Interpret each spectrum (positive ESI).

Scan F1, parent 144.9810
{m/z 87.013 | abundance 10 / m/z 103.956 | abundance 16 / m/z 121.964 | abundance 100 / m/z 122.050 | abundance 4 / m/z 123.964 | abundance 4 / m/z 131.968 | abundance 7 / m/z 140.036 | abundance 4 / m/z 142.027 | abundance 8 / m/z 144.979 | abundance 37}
Reads as inorganic or metal-containing ion. RT = 605 s

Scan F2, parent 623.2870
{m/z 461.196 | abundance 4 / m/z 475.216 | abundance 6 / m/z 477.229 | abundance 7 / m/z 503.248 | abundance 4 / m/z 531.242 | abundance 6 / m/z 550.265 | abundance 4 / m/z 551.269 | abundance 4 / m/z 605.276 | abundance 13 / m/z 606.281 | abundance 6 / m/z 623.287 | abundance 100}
Tentative composition C36H39N4O6+. This scan alone may not settle the call. RT = 604 s.
Peak assignments: m/z 477.229 C30H29N4O2+ | m/z 503.248 C30H35N2O5+ | m/z 531.242 C33H31N4O3+ (loss of C3H8O3) | m/z 550.265 C34H36N3O4+ (loss of C2H3NO2) | m/z 605.276 C36H37N4O5+ (loss of H2O) | m/z 623.287 C36H39N4O6+ (precursor)
Ranked candidates for C36H38N4O6 [M+H]+: COC(=O)CCC1=C(C)c2cc3[nH]c(cc4[nH]c(cc5nc(cc1n2)C(CCC(=O)OC)=C5C)c(C1CO1)c4C)c(C1CO1)c3C, p=9% | COC(=O)CCc1c(C)c2cc3nc(cc4nc(cc5[nH]c(cc1[nH]2)c(CCC(=O)OC)c5C)C(CC=O)=C4C)C(CC=O)=C3C, p=8% | none of these, p=83%

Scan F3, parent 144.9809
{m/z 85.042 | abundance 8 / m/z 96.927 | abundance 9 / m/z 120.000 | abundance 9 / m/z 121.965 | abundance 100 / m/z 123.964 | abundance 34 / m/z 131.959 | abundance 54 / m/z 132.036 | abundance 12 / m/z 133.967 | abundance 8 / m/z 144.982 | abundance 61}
Reads as inorganic or metal-containing ion. RT = 604 s

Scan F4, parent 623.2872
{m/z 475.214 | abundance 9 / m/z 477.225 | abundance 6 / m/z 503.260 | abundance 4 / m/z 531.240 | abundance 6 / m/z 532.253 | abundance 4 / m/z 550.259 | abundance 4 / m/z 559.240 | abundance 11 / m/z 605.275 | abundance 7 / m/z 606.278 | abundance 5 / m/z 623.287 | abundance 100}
Tentative composition C36H39N4O6+. Class: Tetrapyrroles and derivatives. RT = 605 s.
Peak assignments: m/z 531.240 C33H31N4O3+ (loss of C3H8O3) | m/z 550.259 C35H36NO5+ (loss of CH3N3O) | m/z 605.275 C36H37N4O5+ (loss of H2O) | m/z 623.287 C36H39N4O6+ (precursor)
Ranked candidates for C36H38N4O6 [M+H]+: C=Cc1c2[nH]c(c1C)C=C1NC(=C3c4[nH]c(c(C)c4C(=O)C3C(=O)OC)C=c3[nH]c(c(C=O)c3CC)=C2)C(CCC(=O)OC)C1C, p=14% | none of these, p=86%

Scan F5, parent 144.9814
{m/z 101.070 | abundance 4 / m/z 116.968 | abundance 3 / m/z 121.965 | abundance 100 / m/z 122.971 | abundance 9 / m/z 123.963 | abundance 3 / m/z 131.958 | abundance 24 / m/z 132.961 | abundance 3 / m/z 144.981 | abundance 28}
Reads as inorganic or metal-containing ion. RT = 603 s

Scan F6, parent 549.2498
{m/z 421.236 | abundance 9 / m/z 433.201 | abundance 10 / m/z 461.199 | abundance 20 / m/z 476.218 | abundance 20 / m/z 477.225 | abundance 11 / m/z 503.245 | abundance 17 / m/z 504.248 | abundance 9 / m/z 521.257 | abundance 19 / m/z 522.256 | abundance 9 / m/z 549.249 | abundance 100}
Tentative composition C33H33N4O4+. RT = 607 s.
Peak assignments: m/z 433.201 C28H25N4O+ | m/z 461.199 C29H25N4O2+ (loss of C4H8O2) | m/z 476.218 C32H30NO3+ (loss of CH3N3O) | m/z 477.225 C30H29N4O2+ (loss of C3H4O2) | m/z 503.245 C32H31N4O2+ (loss of CH2O2) | m/z 521.257 C32H33N4O3+ (loss of CO) | m/z 549.249 C33H33N4O4+ (precursor)

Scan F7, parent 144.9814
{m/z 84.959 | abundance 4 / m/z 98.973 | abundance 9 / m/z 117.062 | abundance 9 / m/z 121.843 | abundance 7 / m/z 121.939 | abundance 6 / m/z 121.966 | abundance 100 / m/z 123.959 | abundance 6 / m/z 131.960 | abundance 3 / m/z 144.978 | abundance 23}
Reads as inorganic or metal-containing ion. RT = 606 s

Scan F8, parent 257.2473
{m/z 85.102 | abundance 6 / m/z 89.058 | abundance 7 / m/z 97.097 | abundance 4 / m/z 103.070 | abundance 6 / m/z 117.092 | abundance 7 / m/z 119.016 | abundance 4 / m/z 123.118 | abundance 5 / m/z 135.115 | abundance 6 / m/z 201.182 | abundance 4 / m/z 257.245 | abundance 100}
Composition C16H33O2+; not identified further. RT = 606 s

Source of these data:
Source: Citrus sinensis
MS platform: maXis 4G
Material: leaf
Strain: Valencia orange
Extract: ethanol
Title: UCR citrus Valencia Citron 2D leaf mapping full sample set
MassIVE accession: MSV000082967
